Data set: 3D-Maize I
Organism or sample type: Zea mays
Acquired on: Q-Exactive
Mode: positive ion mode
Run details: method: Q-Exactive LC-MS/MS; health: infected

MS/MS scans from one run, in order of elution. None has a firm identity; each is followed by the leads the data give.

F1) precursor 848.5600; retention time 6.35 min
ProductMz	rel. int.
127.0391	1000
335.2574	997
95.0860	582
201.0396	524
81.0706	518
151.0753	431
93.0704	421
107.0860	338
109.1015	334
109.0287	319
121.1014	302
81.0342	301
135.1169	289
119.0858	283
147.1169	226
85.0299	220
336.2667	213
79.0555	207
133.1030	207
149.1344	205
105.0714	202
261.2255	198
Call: Small ions: 147.1169 C11H15+, 135.1169 C10H15+, 127.0391 C6H7O3+, 121.1014 C9H13+, 119.0858 C9H11+, 109.1015 C8H13+, 109.0287 C6H5O2+, 107.0860 C8H11+, 95.0860 C7H11+, 93.0704 C7H9+, 81.0706 C6H9+, 81.0342 C5H5O+.

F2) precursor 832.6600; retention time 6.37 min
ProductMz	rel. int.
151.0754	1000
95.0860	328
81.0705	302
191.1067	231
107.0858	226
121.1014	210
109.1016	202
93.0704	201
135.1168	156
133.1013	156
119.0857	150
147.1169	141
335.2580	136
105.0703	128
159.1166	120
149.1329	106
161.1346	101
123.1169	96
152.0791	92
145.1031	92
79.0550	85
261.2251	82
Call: Small ions: 159.1166 C12H15+, 149.1329 C11H17+, 147.1169 C11H15+, 135.1168 C10H15+, 133.1013 C10H13+, 123.1169 C9H15+, 121.1014 C9H13+, 119.0857 C9H11+, 109.1016 C8H13+, 107.0858 C8H11+, 105.0703 C8H9+, 95.0860 C7H11+, 93.0704 C7H9+, 81.0705 C6H9+, 79.0550 C6H7+.

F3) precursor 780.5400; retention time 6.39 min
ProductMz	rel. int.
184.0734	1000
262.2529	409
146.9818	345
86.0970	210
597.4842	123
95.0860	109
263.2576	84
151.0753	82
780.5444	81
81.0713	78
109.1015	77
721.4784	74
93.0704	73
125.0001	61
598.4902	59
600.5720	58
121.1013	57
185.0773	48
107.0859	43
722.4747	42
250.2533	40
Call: Small ions: 121.1013 C9H13+, 109.1015 C8H13+, 95.0860 C7H11+, 93.0704 C7H9+, 86.0970 C5H12N+.

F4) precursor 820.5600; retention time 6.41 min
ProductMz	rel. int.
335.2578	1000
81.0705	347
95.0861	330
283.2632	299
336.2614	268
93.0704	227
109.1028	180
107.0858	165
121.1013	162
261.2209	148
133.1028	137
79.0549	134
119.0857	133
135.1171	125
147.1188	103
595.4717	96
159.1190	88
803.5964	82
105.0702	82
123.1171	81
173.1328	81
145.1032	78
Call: Small ions: 173.1328 C13H17+, 135.1171 C10H15+, 123.1171 C9H15+, 121.1013 C9H13+, 119.0857 C9H11+, 107.0858 C8H11+, 105.0702 C8H9+, 95.0861 C7H11+, 93.0704 C7H9+, 81.0705 C6H9+, 79.0549 C6H7+.

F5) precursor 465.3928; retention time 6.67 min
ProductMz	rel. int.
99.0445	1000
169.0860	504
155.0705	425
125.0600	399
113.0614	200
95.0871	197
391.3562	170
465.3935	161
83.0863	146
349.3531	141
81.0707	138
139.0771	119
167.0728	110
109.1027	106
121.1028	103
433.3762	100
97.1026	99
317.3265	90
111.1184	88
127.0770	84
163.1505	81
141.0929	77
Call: Candidate ion formulas, none certain: C29H53O4+ 0.65. If right, neutral C29H52O4, [M+H]+. Under C29H53O4+: fragments: 391.3562 C26H47O2+, 169.0860 C9H13O3+, 155.0705 C8H11O3+, 125.0600 C7H9O2+, 99.0445 C5H7O2+, 83.0863 C6H11+, 81.0707 C6H9+.

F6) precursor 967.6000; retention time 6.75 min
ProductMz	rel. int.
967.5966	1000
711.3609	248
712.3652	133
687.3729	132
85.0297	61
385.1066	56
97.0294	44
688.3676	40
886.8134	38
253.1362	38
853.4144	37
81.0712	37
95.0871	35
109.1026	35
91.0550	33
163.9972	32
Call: Small ions: 97.0294 C5H5O2+, 91.0550 C7H7+.

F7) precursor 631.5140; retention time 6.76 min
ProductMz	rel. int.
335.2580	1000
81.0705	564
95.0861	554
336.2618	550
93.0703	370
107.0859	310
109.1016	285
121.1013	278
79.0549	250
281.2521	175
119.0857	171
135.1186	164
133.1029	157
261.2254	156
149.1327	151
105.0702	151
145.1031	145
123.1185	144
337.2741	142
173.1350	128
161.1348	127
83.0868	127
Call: Tentative composition C39H68NO5+.

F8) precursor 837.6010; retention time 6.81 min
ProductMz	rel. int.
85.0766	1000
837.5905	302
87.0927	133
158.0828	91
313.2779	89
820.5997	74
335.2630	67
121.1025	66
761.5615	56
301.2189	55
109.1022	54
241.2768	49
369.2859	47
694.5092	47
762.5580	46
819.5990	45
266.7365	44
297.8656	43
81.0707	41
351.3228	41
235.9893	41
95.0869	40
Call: Small ions: 109.1022 C8H13+, 85.0766 C4H9N2+.

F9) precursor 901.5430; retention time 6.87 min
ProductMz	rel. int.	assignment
563.2286	1000	C33H31N4O5+
623.2493	962	C35H35N4O7+
564.2312	388
622.2426	374	C35H34N4O7+•
624.2545	361
581.2386	309	C33H33N4O6+
535.2323	202	C29H33N3O7+•
595.2578	153	C34H35N4O6+
591.2695	138
869.5734	118
625.2760	118
565.2493	116	C35H35NO6+•
536.2462	90	C34H34NO5+
549.2169	64	C32H29N4O5+
463.2137	61
605.2449	51
606.2569	46
Call: Tentative composition C55H73N4O7+.
Ranked candidates for C55H72N4O7 [M+H]+: 27% C=CC1=C(C)C2=NC1=CC1=NC(=C(CC)C1=CO)C=c1[nH]c3c(c1C)C(=O)C(O)(C(=O)OC)C=3C1=NC(=C2)C(C)C1CCC(=O)OCC=C(C)CCCC(C)CCCC(C)CCCC(C)C | 73% none of these

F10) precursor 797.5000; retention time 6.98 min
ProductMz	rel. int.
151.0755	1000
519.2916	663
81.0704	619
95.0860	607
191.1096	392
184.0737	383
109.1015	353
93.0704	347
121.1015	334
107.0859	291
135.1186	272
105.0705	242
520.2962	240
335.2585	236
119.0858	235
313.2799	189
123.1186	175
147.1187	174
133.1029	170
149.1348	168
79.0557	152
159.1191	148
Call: Small ions: 121.1015 C9H13+, 119.0858 C9H11+, 109.1015 C8H13+, 107.0859 C8H11+, 105.0705 C8H9+, 95.0860 C7H11+, 93.0704 C7H9+, 81.0704 C6H9+.

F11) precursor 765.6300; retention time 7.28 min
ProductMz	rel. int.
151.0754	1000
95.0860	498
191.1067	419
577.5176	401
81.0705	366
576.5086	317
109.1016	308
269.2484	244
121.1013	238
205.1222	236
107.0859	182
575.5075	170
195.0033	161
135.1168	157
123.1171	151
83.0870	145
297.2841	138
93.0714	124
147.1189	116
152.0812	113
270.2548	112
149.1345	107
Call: Small ions: 135.1168 C10H15+, 123.1171 C9H15+, 121.1013 C9H13+, 109.1016 C8H13+, 107.0859 C8H11+, 95.0860 C7H11+, 81.0705 C6H9+.

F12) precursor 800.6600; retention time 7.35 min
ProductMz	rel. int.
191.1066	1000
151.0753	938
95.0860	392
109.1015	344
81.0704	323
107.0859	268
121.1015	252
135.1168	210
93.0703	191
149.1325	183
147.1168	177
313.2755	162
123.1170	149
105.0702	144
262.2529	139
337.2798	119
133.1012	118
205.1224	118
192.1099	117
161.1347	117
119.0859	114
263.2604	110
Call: Small ions: 149.1325 C11H17+, 147.1168 C11H15+, 135.1168 C10H15+, 133.1012 C10H13+, 123.1170 C9H15+, 121.1015 C9H13+, 119.0859 C9H11+, 109.1015 C8H13+, 107.0859 C8H11+, 105.0702 C8H9+, 95.0860 C7H11+, 93.0703 C7H9+, 81.0704 C6H9+.

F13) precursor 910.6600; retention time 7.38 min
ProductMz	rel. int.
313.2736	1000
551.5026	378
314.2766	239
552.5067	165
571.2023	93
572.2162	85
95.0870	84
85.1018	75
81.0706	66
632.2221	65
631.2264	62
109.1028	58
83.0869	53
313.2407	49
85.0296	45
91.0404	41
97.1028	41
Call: Small ions: 85.1018 C6H13+, 81.0706 C6H9+.

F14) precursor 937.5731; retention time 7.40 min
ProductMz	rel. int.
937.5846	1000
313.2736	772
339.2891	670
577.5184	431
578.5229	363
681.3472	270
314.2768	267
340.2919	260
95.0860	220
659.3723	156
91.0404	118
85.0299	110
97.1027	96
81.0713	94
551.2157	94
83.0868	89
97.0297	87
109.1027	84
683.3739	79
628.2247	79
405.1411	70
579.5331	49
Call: Small ions: 95.0860 C7H11+.

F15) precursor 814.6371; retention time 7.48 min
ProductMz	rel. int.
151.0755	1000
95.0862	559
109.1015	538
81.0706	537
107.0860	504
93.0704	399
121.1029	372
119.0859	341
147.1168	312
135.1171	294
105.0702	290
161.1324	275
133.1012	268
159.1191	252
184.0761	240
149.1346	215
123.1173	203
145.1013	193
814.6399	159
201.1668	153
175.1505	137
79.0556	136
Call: Small ions: 161.1324 C12H17+, 147.1168 C11H15+, 145.1013 C11H13+, 135.1171 C10H15+, 133.1012 C10H13+, 123.1173 C9H15+, 119.0859 C9H11+, 109.1015 C8H13+, 107.0860 C8H11+, 105.0702 C8H9+, 95.0862 C7H11+, 93.0704 C7H9+, 81.0706 C6H9+.

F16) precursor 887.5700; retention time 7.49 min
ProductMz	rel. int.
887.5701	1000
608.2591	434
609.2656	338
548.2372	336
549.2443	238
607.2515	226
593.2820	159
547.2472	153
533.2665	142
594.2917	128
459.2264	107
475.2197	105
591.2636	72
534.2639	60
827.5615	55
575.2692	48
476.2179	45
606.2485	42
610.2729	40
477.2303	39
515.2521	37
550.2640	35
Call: C55H75N4O6+; most likely C55H74N4O6 as [M+H]+. No structure assigned.

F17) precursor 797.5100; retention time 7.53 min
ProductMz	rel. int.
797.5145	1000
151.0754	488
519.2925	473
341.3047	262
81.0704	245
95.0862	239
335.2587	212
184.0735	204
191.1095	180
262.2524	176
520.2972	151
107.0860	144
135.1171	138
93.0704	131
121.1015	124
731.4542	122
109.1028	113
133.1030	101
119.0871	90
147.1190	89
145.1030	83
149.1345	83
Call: Small ions: 135.1171 C10H15+, 121.1015 C9H13+, 107.0860 C8H11+, 95.0862 C7H11+, 93.0704 C7H9+, 81.0704 C6H9+.

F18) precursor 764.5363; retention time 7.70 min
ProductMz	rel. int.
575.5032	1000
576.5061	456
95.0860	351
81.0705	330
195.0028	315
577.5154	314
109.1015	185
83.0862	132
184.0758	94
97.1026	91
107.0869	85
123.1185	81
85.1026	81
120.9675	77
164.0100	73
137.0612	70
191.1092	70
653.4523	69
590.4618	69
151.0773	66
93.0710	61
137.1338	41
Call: Small ions: 109.1015 C8H13+, 95.0860 C7H11+, 83.0862 C6H11+, 81.0705 C6H9+.

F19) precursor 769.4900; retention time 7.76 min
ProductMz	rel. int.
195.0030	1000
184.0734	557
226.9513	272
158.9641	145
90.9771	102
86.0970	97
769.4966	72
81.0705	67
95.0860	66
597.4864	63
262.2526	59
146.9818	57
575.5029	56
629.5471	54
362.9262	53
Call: Small ions: 95.0860 C7H11+, 86.0970 C5H12N+, 81.0705 C6H9+.

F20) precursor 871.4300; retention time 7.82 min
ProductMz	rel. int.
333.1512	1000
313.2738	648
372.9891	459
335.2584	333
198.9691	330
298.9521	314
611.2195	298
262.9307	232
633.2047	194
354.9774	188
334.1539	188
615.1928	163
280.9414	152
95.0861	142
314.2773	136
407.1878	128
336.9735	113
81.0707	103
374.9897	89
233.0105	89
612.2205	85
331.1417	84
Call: Small ions: 95.0861 C7H11+, 81.0707 C6H9+.
